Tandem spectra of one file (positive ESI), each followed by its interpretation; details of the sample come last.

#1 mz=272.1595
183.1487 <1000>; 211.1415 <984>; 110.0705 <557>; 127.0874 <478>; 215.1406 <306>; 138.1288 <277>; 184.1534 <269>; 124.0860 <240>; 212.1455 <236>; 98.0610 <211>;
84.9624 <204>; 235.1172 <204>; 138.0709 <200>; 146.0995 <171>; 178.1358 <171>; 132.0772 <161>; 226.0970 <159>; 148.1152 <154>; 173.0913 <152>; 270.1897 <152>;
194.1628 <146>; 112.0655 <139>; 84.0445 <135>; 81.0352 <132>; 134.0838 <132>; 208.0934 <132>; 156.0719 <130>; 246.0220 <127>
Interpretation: Low-mass fragments fit 138.1288 C9H16N+. Observed at 0.6 min.

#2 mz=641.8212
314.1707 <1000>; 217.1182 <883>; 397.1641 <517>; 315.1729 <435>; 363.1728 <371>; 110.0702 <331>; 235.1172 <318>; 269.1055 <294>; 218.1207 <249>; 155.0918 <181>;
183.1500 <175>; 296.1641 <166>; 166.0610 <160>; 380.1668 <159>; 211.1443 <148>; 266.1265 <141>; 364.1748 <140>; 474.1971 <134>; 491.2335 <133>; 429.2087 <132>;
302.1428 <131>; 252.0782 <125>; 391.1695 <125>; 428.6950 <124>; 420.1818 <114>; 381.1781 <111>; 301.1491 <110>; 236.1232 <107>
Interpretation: Unassigned. Observed at 3.6 min.

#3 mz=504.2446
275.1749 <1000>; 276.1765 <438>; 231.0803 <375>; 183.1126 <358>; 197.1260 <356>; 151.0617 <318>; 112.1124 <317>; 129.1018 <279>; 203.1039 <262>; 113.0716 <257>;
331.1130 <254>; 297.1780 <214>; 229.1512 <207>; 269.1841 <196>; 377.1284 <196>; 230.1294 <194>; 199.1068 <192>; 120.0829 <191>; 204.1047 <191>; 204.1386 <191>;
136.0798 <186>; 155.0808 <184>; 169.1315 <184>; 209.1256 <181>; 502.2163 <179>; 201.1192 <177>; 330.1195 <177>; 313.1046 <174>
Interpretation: Low-mass fragments fit 112.1124 C7H14N+. Observed at 3.8 min.

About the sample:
Mass spectrometer: maxis
Preparation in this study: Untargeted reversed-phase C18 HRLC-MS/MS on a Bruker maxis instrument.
Medium: RPMI
Run type: medium control
Data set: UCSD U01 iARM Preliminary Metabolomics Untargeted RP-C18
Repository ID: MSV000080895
